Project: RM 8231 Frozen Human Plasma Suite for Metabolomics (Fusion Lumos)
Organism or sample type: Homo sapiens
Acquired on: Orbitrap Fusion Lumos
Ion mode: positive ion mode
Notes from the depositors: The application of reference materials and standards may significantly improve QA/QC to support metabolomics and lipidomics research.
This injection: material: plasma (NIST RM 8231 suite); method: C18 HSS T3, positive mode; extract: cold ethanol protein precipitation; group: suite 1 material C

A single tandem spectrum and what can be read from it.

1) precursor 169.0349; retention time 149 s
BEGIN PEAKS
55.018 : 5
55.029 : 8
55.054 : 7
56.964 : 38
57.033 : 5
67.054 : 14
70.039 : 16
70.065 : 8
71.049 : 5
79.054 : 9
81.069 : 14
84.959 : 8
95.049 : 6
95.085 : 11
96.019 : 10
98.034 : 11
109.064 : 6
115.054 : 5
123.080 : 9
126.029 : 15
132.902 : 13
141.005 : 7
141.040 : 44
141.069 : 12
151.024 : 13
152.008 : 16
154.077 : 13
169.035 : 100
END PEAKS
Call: Precursor loses NH3 to 152.008, H2O to 151.024, CO to 141.040, HNCO to 126.029. Likely Uric acid, O=c1[nH]c(=O)c2[nH]c(O)nc2[nH]1 or a close isomer (C5H4N4O3, [M+H]+).
